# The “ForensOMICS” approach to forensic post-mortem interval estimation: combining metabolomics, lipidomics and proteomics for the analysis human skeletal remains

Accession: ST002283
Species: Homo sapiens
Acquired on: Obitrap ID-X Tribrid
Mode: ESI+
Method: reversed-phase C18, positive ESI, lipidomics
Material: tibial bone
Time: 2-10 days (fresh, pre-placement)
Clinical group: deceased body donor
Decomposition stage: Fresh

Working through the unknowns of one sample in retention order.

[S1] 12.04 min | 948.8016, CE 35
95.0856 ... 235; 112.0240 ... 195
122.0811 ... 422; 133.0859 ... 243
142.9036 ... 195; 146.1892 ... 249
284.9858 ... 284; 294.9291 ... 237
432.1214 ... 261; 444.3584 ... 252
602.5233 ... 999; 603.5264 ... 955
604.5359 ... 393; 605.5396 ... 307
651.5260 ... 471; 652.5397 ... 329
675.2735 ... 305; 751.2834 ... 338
Small ions: 133.0859 C6H13O3+, 122.0811 C4H12NO3+, 95.0856 C7H11+. The spectrum may be mixed.

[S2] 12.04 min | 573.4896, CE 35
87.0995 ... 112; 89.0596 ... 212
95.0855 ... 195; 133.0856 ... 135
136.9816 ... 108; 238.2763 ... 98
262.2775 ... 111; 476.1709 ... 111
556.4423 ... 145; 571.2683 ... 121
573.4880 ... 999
Best ion formula, uncertain: C37H65O4+. This scan alone may not settle the call.

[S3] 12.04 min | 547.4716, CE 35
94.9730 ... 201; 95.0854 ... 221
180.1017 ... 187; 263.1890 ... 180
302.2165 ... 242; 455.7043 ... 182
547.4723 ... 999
Best ion formula, uncertain: C35H63O4+. This scan alone may not settle the call.

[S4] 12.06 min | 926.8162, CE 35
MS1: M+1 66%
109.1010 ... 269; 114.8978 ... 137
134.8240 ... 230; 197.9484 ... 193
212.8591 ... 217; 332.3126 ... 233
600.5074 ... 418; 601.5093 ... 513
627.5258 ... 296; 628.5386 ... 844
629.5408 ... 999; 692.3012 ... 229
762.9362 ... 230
Ion formula C59H108NO6+; adduct and structure open.

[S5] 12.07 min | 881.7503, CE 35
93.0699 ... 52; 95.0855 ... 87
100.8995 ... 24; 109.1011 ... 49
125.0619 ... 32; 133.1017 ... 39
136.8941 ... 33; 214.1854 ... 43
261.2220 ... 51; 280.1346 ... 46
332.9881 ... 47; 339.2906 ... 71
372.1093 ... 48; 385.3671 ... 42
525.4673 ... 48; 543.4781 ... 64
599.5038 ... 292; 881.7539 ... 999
Small ions: 133.1017 C10H13+, 109.1011 C8H13+, 95.0855 C7H11+, 93.0699 C7H9+.

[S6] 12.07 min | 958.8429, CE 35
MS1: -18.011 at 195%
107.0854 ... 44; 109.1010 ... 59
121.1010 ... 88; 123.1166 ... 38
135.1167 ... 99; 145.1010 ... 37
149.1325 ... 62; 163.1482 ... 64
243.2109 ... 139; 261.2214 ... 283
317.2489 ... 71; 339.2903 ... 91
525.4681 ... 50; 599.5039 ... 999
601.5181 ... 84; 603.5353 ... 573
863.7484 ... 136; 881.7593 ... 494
Small ions: 163.1482 C12H19+, 149.1325 C11H17+, 135.1167 C10H15+, 121.1010 C9H13+, 109.1010 C8H13+.

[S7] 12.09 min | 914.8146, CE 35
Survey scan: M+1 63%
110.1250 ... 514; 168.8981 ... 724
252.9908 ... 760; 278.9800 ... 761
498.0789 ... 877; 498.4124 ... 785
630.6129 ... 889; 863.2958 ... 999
Best ion formula, uncertain: C58H108NO6+. This scan alone may not settle the call. Some main peaks are unassigned, so the spectrum may be mixed.

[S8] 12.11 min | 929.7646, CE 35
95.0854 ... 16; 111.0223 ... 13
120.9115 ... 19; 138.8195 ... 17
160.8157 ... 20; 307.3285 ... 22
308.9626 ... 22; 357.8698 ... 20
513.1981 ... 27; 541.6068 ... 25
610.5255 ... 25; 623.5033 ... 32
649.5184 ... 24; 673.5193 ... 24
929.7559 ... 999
Best ion formula, uncertain: C61H101O6+. This scan alone may not settle the call. The spectrum may be mixed.

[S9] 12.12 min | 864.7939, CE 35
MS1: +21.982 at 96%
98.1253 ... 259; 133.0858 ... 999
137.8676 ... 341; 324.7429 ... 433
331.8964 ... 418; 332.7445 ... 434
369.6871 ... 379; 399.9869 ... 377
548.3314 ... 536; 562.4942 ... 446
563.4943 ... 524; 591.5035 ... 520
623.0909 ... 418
Best ion formula, uncertain: C54H104NO6+. The selected precursor is its M+2 isotope peak.

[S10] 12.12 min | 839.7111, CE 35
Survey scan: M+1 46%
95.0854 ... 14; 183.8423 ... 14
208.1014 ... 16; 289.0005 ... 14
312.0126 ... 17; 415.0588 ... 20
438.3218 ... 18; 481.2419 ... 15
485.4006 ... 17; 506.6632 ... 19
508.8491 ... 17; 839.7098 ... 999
Ion formula C52H96NaO6+; adduct and structure open. This ion alone may not settle the call.

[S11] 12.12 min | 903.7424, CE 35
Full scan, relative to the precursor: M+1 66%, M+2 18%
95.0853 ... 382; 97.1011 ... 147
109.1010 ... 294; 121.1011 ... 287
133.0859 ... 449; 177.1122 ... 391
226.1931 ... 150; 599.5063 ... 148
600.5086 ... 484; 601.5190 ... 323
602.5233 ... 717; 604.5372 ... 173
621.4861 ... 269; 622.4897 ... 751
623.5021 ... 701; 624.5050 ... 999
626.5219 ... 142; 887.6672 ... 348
Best ion formula, uncertain: C57H100NaO6+. Likely class: Glycerolipids.
Annotated peaks: 626.5219 C39H71NaO4+•; 601.5190 C39H69O4+; 121.1011 C9H13+; 109.1010 C8H13+; 97.1011 C7H13+; 95.0853 C7H11+

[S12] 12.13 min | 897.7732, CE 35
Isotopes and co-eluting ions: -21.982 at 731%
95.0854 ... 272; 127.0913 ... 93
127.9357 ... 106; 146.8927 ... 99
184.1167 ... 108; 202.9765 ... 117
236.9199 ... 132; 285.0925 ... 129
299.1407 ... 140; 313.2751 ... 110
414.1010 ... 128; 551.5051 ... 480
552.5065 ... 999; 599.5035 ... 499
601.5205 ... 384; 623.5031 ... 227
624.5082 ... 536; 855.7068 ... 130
Best ion formula, uncertain: C61H101O4+. This scan alone may not settle the call.
Annotated peaks: 624.5082 C41H68O4+•; 623.5031 C41H67O4+; 601.5205 C39H69O4+; 599.5035 C39H67O4+; 551.5051 C35H67O4+; 95.0854 C7H11+

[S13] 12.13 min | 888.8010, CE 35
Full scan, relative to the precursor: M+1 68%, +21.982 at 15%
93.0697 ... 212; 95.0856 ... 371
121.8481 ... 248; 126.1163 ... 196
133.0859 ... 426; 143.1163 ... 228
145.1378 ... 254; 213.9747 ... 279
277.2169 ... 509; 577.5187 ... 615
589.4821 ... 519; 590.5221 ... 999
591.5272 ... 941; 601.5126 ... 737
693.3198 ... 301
Ion formula C56H106NO6+; adduct and structure open.

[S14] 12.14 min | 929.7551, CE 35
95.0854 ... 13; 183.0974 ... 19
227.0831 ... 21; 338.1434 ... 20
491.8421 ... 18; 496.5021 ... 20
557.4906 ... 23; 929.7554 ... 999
Best ion formula, uncertain: C59H102NaO6+. This scan alone may not settle the call. The spectrum may be mixed.

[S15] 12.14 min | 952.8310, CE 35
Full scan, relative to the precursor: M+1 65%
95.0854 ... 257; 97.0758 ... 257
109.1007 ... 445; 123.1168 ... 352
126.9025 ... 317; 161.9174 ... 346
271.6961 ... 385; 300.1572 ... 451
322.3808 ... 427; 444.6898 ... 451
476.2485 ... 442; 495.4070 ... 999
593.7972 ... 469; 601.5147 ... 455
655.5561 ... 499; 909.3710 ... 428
Best ion formula, uncertain: C61H110NO6+. This scan alone may not settle the call.

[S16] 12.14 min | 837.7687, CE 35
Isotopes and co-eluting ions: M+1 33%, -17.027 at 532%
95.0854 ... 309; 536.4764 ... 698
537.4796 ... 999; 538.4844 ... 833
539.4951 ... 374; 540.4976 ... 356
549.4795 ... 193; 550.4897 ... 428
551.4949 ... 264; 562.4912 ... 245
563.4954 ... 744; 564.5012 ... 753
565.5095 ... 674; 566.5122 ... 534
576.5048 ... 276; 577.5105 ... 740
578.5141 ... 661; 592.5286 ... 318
Ion formula C51H101N2O6+; adduct and structure open. This ion alone may not settle the call.

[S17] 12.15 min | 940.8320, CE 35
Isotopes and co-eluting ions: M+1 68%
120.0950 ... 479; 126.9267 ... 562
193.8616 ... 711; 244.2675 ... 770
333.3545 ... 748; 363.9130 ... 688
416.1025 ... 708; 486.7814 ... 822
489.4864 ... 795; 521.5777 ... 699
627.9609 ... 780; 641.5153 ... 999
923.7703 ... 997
Best ion formula, uncertain: C60H110NO6+. Some main peaks are unassigned, so the spectrum may be mixed.

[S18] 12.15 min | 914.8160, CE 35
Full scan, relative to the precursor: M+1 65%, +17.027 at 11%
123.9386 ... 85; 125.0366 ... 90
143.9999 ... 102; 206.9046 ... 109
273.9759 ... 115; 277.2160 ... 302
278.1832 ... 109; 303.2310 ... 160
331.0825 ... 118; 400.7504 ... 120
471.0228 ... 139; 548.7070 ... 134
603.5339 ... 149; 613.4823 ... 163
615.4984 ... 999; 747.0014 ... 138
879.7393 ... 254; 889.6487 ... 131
Best ion formula, uncertain: C58H108NO6+.

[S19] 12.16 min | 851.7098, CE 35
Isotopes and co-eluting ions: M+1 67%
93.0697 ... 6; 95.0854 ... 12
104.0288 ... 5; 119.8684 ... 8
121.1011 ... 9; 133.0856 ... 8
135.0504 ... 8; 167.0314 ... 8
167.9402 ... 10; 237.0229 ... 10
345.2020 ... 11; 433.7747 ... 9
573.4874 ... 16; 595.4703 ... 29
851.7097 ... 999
C55H95O6+; most likely C55H94O6 as [M+H]+. No structure assigned. This scan alone may not settle the call.
Annotated peaks: 851.7097 C55H95O6+ (precursor); 595.4703 C39H63O4+; 573.4874 C37H65O4+; 121.1011 C9H13+; 95.0854 C7H11+; 93.0697 C7H9+

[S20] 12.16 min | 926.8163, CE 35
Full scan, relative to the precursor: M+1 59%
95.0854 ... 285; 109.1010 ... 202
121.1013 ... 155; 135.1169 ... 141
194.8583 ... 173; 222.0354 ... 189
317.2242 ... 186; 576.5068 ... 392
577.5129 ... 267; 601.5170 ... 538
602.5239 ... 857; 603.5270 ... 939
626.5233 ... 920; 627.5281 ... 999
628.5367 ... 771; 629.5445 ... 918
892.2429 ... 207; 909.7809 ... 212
Ion formula C59H108NO6+; adduct and structure open.

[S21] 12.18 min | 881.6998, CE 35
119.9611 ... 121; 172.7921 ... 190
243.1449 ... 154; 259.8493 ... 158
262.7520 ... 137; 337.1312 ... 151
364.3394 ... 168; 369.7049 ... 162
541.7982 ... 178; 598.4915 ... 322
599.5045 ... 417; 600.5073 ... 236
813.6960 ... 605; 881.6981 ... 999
Best ion formula, uncertain: C54H98KO6+. This ion alone may not settle the call.

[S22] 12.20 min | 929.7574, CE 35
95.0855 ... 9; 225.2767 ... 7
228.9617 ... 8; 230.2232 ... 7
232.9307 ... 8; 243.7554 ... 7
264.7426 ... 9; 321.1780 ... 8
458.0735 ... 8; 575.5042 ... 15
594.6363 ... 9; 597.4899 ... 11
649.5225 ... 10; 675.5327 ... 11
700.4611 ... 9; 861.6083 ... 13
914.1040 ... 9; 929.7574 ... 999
Ion formula C59H102NaO6+; adduct and structure open. This ion alone may not settle the call. The spectrum may be mixed.

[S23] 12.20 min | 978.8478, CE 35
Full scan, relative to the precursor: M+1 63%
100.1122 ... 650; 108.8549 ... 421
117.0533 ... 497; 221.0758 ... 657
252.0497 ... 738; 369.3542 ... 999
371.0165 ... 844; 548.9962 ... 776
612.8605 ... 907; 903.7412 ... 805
Best ion formula, uncertain: C63H112NO6+. Some main peaks are unassigned, so the spectrum may be mixed.

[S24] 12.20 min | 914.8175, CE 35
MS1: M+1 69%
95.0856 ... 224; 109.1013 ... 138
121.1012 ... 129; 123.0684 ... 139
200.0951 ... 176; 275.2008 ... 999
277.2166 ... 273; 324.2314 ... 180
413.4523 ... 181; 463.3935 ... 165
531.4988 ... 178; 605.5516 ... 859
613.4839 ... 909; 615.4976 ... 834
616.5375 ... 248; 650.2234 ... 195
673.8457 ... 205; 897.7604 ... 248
Best ion formula, uncertain: C58H108NO6+.
Annotated peaks: 615.4976 C39H67O5+; 605.5516 C39H73O4+; 531.4988 C32H67O5+; 463.3935 C33H51O+; 324.2314 C22H30NO+; 277.2166 C18H29O2+; 275.2008 C18H27O2+; 121.1012 C9H13+; 109.1013 C8H13+; 95.0856 C7H11+

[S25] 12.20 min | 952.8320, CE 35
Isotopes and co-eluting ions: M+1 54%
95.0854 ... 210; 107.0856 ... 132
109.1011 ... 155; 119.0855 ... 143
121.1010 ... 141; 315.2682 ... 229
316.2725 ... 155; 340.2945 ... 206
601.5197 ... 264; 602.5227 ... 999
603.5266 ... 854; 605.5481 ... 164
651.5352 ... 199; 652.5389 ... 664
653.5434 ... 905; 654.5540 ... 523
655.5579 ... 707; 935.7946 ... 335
Best ion formula, uncertain: C61H110NO6+.
